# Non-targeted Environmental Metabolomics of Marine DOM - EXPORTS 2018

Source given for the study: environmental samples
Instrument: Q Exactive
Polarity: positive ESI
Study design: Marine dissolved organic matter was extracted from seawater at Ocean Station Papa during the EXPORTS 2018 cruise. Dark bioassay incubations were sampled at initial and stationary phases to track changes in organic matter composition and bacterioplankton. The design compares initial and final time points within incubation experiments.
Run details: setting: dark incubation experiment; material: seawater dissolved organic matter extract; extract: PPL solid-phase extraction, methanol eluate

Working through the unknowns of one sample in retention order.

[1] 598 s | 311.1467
strong (>30%): 95.086 [C7H11+] 97.065 [C6H9O+] 105.034 [C7H5O+] 109.101 [C8H13+] 123.042 [C5H8NaO2+ (loss of C9H16O4)] 123.080 181.084 [C8H14NaO3+ (loss of C6H10O3)] 237.110 [C11H18NaO4+ (loss of C3H6O2)] 311.147 [C14H24NaO6+ (precursor)]
medium (5-30%): 81.070 [C6H9+] 83.086 [C6H11+] 93.070 [C7H9+] 99.044 [C5H7O2+] 107.086 [C8H11+] 109.065 [C7H9O+] 111.080 [C7H11O+] 113.060 [C6H9O2+ (loss of C8H15NaO4)] 119.085 [C9H11+ (loss of C5H13NaO6)] 121.063 [C6H10NaO+ (loss of C8H14O5)] 121.101 [C9H13+ (loss of C5H11NaO6)] 123.117 [C9H15+ (loss of C5H9NaO6)] 125.096 [C8H13O+ (loss of C6H11NaO5)] 133.101 [C10H13+ (loss of C4H11NaO6)] 137.057 [C6H10NaO2+ (loss of C8H14O4)] 137.096 [C9H13O+ (loss of C5H11NaO5)] 142.939 179.068 [C8H12NaO3+ (loss of C6H12O3)] 193.083 [C9H14NaO3+ (loss of C5H10O3)]
Interpretation: Ion formula probably C14H24NaO6+. Estimated probability 0.77.

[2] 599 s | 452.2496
strong (>30%): 97.065 [C6H9O+] 99.044 [C5H7O2+] 343.131
medium (5-30%): 79.055 [C6H7+] 81.070 [C6H9+] 91.054 [C7H7+] 93.070 [C7H9+] 95.049 [C6H7O+] 95.086 [C7H11+] 101.060 [C5H9O2+] 107.086 [C8H11+] 109.065 [C7H9O+] 109.101 [C8H13+] 111.080 [C7H11O+] 113.060 [C6H9O2+] 115.076 [C6H11O2+] 119.086 [C9H11+] 121.102 [C9H13+] 123.081 133.101 [C10H13+] 137.096 [C9H13O+] 155.107 [C9H15O2+] 390.203 411.213 452.256
weak (<5%): 85.065 [C5H9O+] 99.081 [C6H11O+] 123.117 [C9H15+]
Interpretation: Ion formula probably C20H38NO10+. A better scan would help confirm this. Estimated probability 0.73.

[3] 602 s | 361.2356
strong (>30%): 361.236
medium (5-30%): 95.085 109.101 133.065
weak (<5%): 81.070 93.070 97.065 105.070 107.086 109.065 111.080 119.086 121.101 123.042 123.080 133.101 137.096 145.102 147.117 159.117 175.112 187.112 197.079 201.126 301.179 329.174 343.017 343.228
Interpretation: Low-mass fragments fit 159.117 C12H15+, 147.117 C11H15+, 137.096 C9H13O+, 133.101 C10H13+, 121.101 C9H13+, 119.086 C9H11+, 111.080 C7H11O+, 109.101 C8H13+, 109.065 C7H9O+, 107.086 C8H11+, 105.070 C8H9+, 97.065 C6H9O+, 95.085 C7H11+, 93.070 C7H9+, 81.070 C6H9+. Formula candidates: C20H34NaO4+, score 0.33. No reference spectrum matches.

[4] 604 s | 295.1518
strong (>30%): 90.977 123.042 [C5H8NaO2+ (loss of C9H16O3)] 158.964 179.068 [C8H12NaO3+ (loss of C6H12O2)] 195.099 [C9H16NaO3+ (loss of C5H8O2)] 237.110 [C11H18NaO4+ (loss of C3H6O)] 295.152 [C14H24NaO5+ (precursor)]
medium (5-30%): 95.086 [C7H11+] 97.065 [C6H9O+ (loss of C8H15NaO4)] 99.044 [C5H7O2+ (loss of C9H17NaO3)] 107.086 [C8H11+ (loss of C6H13NaO5)] 109.101 [C8H13+ (loss of C6H11NaO5)] 119.086 [C9H11+ (loss of C5H13NaO5)] 121.101 [C9H13+ (loss of C5H11NaO5)] 123.080 123.117 [C9H15+ (loss of C5H9NaO5)] 125.096 [C8H13O+ (loss of C6H11NaO4)] 133.101 [C10H13+ (loss of C4H11NaO5)] 135.117 [C10H15+ (loss of C4H9NaO5)] 137.057 [C6H10NaO2+ (loss of C8H14O3)] 137.096 [C9H13O+ (loss of C5H11NaO4)] 149.132 [C11H17+ (loss of C3H7NaO5)] 181.084 [C8H14NaO3+ (loss of C6H10O2)] 207.099 [C10H16NaO3+ (loss of C4H8O2)] 221.115 [C11H18NaO3+ (loss of C3H6O2)] 235.169 263.164 277.217
Interpretation: Ion formula probably C14H24NaO5+. Estimated probability 0.58.

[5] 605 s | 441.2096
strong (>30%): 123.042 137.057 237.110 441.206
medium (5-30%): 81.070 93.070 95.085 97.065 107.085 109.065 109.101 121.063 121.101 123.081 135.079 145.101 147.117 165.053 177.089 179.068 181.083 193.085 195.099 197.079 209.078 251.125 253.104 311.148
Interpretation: Low-mass fragments fit 147.117 C11H15+, 145.101 C11H13+, 121.101 C9H13+, 109.101 C8H13+, 109.065 C7H9O+, 107.085 C8H11+, 97.065 C6H9O+, 95.085 C7H11+, 93.070 C7H9+, 81.070 C6H9+. Formula candidates: C20H34NaO9+, score 0.25. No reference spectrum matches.

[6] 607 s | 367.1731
strong (>30%): 123.042 [C5H8NaO2+] 137.057 [C6H10NaO2+] 179.068 [C8H12NaO3+ (loss of C9H16O4)] 237.110 [C11H18NaO4+ (loss of C6H10O3)] 329.173 352.182
medium (5-30%): 93.070 [C7H9+] 95.049 [C6H7O+] 95.086 [C7H11+] 109.065 [C7H9O+] 109.101 [C8H13+] 111.080 [C7H11O+] 119.085 [C9H11+] 121.062 [C6H10NaO+] 121.101 [C9H13+] 123.080 125.021 [C4H6NaO3+] 125.096 [C8H13O+] 133.101 [C10H13+] 177.089 [C9H14NaO2+ (loss of C8H14O5)] 179.105 [C9H16NaO2+ (loss of C8H12O5)] 181.084 [C8H14NaO3+ (loss of C9H14O4)] 193.084 [C9H14NaO3+ (loss of C8H14O4)] 195.100 [C9H16NaO3+ (loss of C8H12O4)] 209.079 [C9H14NaO4+ (loss of C8H14O3)] 293.134 309.131 [C14H22NaO6+ (loss of C3H6O)] 351.175
Interpretation: Ion formula probably C17H28NaO7+. Estimated probability 0.76.

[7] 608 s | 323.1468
strong (>30%): 323.146 [C15H24NaO6+ (precursor)]
medium (5-30%): 95.085 [C7H11+] 109.101 [C8H13+] 121.101 [C9H13+] 123.042 [C5H8NaO2+] 123.080 177.089 [C9H14NaO2+ (loss of C6H10O4)] 193.083 [C9H14NaO3+ (loss of C6H10O3)] 209.078 [C9H14NaO4+ (loss of C6H10O2)] 235.130 [C12H20NaO3+ (loss of C3H4O3)] 261.185 265.104 [C12H18NaO5+ (loss of C3H6O)]
weak (<5%): 93.070 [C7H9+] 107.085 [C8H11+] 111.080 [C7H11O+] 119.085 [C9H11+] 123.116 [C9H15+] 133.101 [C10H13+ (loss of C5H11NaO6)] 135.117 [C10H15+ (loss of C5H9NaO6)] 137.058 [C6H10NaO2+ (loss of C9H14O4)] 137.096 [C9H13O+ (loss of C6H11NaO5)] 147.116 [C11H15+ (loss of C4H9NaO6)] 173.132 [C13H17+ (loss of C2H7NaO6)] 179.068 [C8H12NaO3+ (loss of C7H12O3)] 207.136 [C11H20NaO2+ (loss of C4H4O4)] 237.109 [C11H18NaO4+ (loss of C4H6O2)] 291.137 305.211
Interpretation: Ion formula probably C15H24NaO6+. Estimated probability 0.81.

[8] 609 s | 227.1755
strong (>30%): 90.977 100.112 [C6H14N+ (loss of C6H9NO2)] 209.165 [C12H21N2O+ (loss of H2O)] 227.176 [C12H23N2O2+ (precursor)]
medium (5-30%): 83.086 [C6H11+ (loss of C6H12N2O2)] 158.964
Interpretation: Tentatively 1,8-diazacyclotetradecane-2,7-dione, O=C1CCCCC(=O)NCCCCCCN1 (C12H22N2O2, [M+H]+). A better scan would help confirm this. Estimated probability 0.59.
Ranked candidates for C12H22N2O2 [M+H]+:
  1,8-diazacyclotetradecane-2,7-dione, O=C1CCCCC(=O)NCCCCCCN1: 59%
  none of these: 41%

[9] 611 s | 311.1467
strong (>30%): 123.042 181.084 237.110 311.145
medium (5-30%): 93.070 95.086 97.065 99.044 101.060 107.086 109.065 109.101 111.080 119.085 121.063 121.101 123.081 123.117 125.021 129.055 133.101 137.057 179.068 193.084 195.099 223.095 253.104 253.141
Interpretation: Low-mass fragments fit 133.101 C10H13+, 129.055 C6H9O3+, 123.117 C9H15+, 121.101 C9H13+, 119.085 C9H11+, 111.080 C7H11O+, 109.101 C8H13+, 109.065 C7H9O+, 107.086 C8H11+, 101.060 C5H9O2+, 99.044 C5H7O2+, 97.065 C6H9O+, 95.086 C7H11+, 93.070 C7H9+. Formula candidates: C14H24NaO6+, score 0.18. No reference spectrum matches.

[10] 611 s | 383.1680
strong (>30%): 109.101 [C8H13+] 121.062 [C6H10NaO+] 123.042 [C5H8NaO2+] 137.057 [C6H10NaO2+] 253.105 [C11H18NaO5+ (loss of C6H10O3)]
medium (5-30%): 95.049 [C6H7O+] 95.085 [C7H11+] 97.065 [C6H9O+] 107.085 [C8H11+] 109.065 [C7H9O+] 113.060 [C6H9O2+] 121.101 [C9H13+] 123.081 123.117 [C9H15+] 135.079 [C7H12NaO+] 137.096 [C9H13O+] 151.074 159.116 [C12H15+] 163.073 [C8H12NaO2+] 173.133 [C13H17+] 177.090 [C11H13O2+] 179.068 [C8H12NaO3+] 181.084 [C8H14NaO3+] 193.083 [C9H14NaO3+ (loss of C8H14O5)] 195.100 209.079 [C9H14NaO4+ (loss of C8H14O4)] 237.110 [C11H18NaO4+ (loss of C6H10O4)] 295.151 [C14H24NaO5+ (loss of C3H4O3)]
Interpretation: Ion formula probably C17H28NaO8+. Estimated probability 0.76.

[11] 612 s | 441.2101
strong (>30%): 123.042 [C5H8NaO2+] 137.057 [C6H10NaO2+] 237.110 [C11H18NaO4+] 441.208 [C20H34NaO9+ (precursor)]
medium (5-30%): 81.070 [C6H9+] 95.086 [C7H11+] 97.065 [C6H9O+] 99.044 [C5H7O2+] 107.085 [C8H11+] 109.101 [C8H13+] 111.080 [C7H11O+] 119.086 [C9H11+] 121.062 [C6H10NaO+] 121.101 [C9H13+] 123.080 133.101 [C10H13+] 159.117 [C12H15+] 177.089 [C9H14NaO2+] 179.069 [C8H12NaO3+] 181.084 [C8H14NaO3+] 193.084 [C9H14NaO3+] 195.099 [C9H16NaO3+] 197.079 [C8H14NaO4+] 251.125 [C12H20NaO4+ (loss of C8H14O5)] 253.105 [C11H18NaO5+ (loss of C9H16O4)] 311.148 [C16H23O6+ (loss of C4H11NaO3)] 359.148 373.162
Interpretation: Ion C20H34NaO9+, likely [M+Na]+ of C20H34O9; structure open. Estimated probability 0.78.

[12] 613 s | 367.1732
strong (>30%): 123.042 [C5H8NaO2+] 137.057 [C6H10NaO2+] 179.068 [C8H12NaO3+ (loss of C9H16O4)] 237.110 [C11H18NaO4+ (loss of C6H10O3)]
medium (5-30%): 81.070 [C6H9+] 93.070 [C7H9+] 95.085 [C7H11+] 97.065 [C6H9O+] 107.085 [C8H11+] 109.065 [C7H9O+] 109.101 [C8H13+] 111.081 [C7H11O+] 121.063 [C6H10NaO+] 121.101 [C9H13+] 123.081 123.117 [C9H15+] 125.021 [C4H6NaO3+] 133.101 [C10H13+] 137.096 [C9H13O+] 177.089 [C9H14NaO2+ (loss of C8H14O5)] 193.084 [C9H14NaO3+ (loss of C8H14O4)] 195.099 [C9H16NaO3+ (loss of C8H12O4)] 209.079 [C9H14NaO4+ (loss of C8H14O3)] 293.134 299.161 309.131 [C14H22NaO6+ (loss of C3H6O)] 309.170 [C17H25O5+ (loss of H3NaO2)] 352.183
Interpretation: Ion formula probably C17H28NaO7+. Estimated probability 0.76.

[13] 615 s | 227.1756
strong (>30%): 90.977 100.112 [C6H14N+ (loss of C6H9NO2)] 209.165 [C12H21N2O+ (loss of H2O)] 227.176 [C12H23N2O2+ (precursor)]
weak (<5%): 83.086 [C6H11+ (loss of C6H12N2O2)]
Interpretation: Tentatively 1,8-diazacyclotetradecane-2,7-dione, O=C1CCCCC(=O)NCCCCCCN1 (C12H22N2O2, [M+H]+). A better scan would help confirm this. Estimated probability 0.59.
Ranked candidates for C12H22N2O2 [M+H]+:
  1,8-diazacyclotetradecane-2,7-dione, O=C1CCCCC(=O)NCCCCCCN1: 59%
  none of these: 41%

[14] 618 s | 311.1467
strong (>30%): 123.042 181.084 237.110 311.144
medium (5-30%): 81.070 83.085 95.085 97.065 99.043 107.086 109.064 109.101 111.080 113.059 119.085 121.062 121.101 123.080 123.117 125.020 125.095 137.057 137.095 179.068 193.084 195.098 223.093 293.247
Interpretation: Low-mass fragments fit 123.117 C9H15+, 121.101 C9H13+, 109.101 C8H13+, 107.086 C8H11+, 97.065 C6H9O+, 95.085 C7H11+, 83.085 C6H11+, 81.070 C6H9+. Formula candidates: C14H24NaO6+, score 0.12. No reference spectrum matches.

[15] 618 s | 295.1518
strong (>30%): 90.977 123.042 [C5H8NaO2+ (loss of C9H16O3)] 179.068 [C8H12NaO3+ (loss of C6H12O2)] 195.099 [C9H16NaO3+ (loss of C5H8O2)] 237.110 [C11H18NaO4+ (loss of C3H6O)] 295.152 [C14H24NaO5+ (precursor)]
medium (5-30%): 95.086 [C7H11+] 97.065 [C6H9O+ (loss of C8H15NaO4)] 99.044 [C5H7O2+ (loss of C9H17NaO3)] 107.086 [C8H11+ (loss of C6H13NaO5)] 109.101 [C8H13+ (loss of C6H11NaO5)] 121.101 [C9H13+ (loss of C5H11NaO5)] 123.080 123.117 [C9H15+ (loss of C5H9NaO5)] 137.058 [C6H10NaO2+ (loss of C8H14O3)] 137.096 [C9H13O+ (loss of C5H11NaO4)] 149.133 [C11H17+ (loss of C3H7NaO5)] 158.964 159.117 [C12H15+ (loss of C2H9NaO5)] 177.089 [C9H14NaO2+ (loss of C5H10O3)] 181.084 [C8H14NaO3+ (loss of C6H10O2)] 207.099 [C10H16NaO3+ (loss of C4H8O2)] 221.116 [C11H18NaO3+ (loss of C3H6O2)] 277.217
weak (<5%): 119.085 [C9H11+ (loss of C5H13NaO5)] 125.096 [C8H13O+ (loss of C6H11NaO4)] 133.101 [C10H13+ (loss of C4H11NaO5)] 179.105 [C9H16NaO2+ (loss of C5H8O3)]
Interpretation: Ion formula probably C14H24NaO5+. Estimated probability 0.58.

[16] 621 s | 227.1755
strong (>30%): 90.977 100.112 [C6H14N+ (loss of C6H9NO2)] 209.165 [C12H21N2O+ (loss of H2O)] 227.176 [C12H23N2O2+ (precursor)]
medium (5-30%): 83.086 [C6H11+ (loss of C6H12N2O2)] 158.964
Interpretation: Tentatively 1,8-diazacyclotetradecane-2,7-dione, O=C1CCCCC(=O)NCCCCCCN1 (C12H22N2O2, [M+H]+). A better scan would help confirm this. Estimated probability 0.59.
Ranked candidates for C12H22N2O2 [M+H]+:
  1,8-diazacyclotetradecane-2,7-dione, O=C1CCCCC(=O)NCCCCCCN1: 59%
  none of these: 41%

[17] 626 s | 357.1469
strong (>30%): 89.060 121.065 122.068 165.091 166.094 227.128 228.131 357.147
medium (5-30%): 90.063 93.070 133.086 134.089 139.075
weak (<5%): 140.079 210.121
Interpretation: Low-mass fragments fit 133.086 C6H13O3+, 121.065 C8H9O+, 93.070 C7H9+, 89.060 C4H9O2+. No confident formula. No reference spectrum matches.

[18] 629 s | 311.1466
strong (>30%): 123.042 [C5H8NaO2+ (loss of C9H16O4)] 181.084 [C8H14NaO3+ (loss of C6H10O3)] 237.110 [C11H18NaO4+ (loss of C3H6O2)] 311.147 [C14H24NaO6+ (precursor)]
medium (5-30%): 81.070 [C6H9+] 93.070 [C7H9+] 95.086 [C7H11+] 97.065 [C6H9O+] 107.086 [C8H11+] 109.101 [C8H13+] 111.081 [C7H11O+] 121.062 [C6H10NaO+ (loss of C8H14O5)] 121.101 [C9H13+ (loss of C5H11NaO6)] 123.080 123.117 [C9H15+ (loss of C5H9NaO6)] 125.021 [C4H6NaO3+ (loss of C10H18O3)] 137.058 [C6H10NaO2+ (loss of C8H14O4)] 179.068 [C8H12NaO3+ (loss of C6H12O3)] 193.084 [C9H14NaO3+ (loss of C5H10O3)] 195.100 [C9H16NaO3+ (loss of C5H8O3)] 207.175 223.095 [C10H16NaO4+ (loss of C4H8O2)] 253.104 [C11H18NaO5+ (loss of C3H6O)]
weak (<5%): 83.086 [C6H11+] 99.044 [C5H7O2+] 119.086 [C9H11+ (loss of C5H13NaO6)] 251.125 [C12H20NaO4+ (loss of C2H4O2)] 253.142 [C12H22NaO4+ (loss of C2H2O2)]
Interpretation: Ion C14H24NaO6+, likely [M+Na]+ of C14H24O6; structure open. Estimated probability 0.84.

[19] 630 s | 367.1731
strong (>30%): 123.042 [C5H8NaO2+] 137.057 [C6H10NaO2+] 179.068 [C8H12NaO3+ (loss of C9H16O4)] 237.110 [C11H18NaO4+ (loss of C6H10O3)] 367.173 [C17H28NaO7+ (precursor)]
medium (5-30%): 95.086 [C7H11+] 97.065 [C6H9O+] 109.065 [C7H9O+] 109.101 [C8H13+] 119.086 [C9H11+] 121.063 [C6H10NaO+] 121.101 [C9H13+] 123.080 125.021 [C4H6NaO3+] 164.081 165.053 [C7H10NaO3+] 177.089 [C9H14NaO2+ (loss of C8H14O5)] 181.084 [C8H14NaO3+ (loss of C9H14O4)] 193.083 [C9H14NaO3+ (loss of C8H14O4)] 195.100 [C9H16NaO3+ (loss of C8H12O4)] 207.175 [C14H23O+ (loss of C3H5NaO6)] 209.078 [C9H14NaO4+ (loss of C8H14O3)] 235.095 [C11H16NaO4+ (loss of C6H12O3)] 235.131 [C12H20NaO3+ (loss of C5H8O4)] 293.138 [C16H21O5+ (loss of CH7NaO2)] 309.131 [C14H22NaO6+ (loss of C3H6O)] 309.168 [C15H26NaO5+ (loss of C2H2O2)] 352.182
Interpretation: Ion C17H28NaO7+, likely [M+Na]+ of C17H28O7; structure open. Estimated probability 0.83.
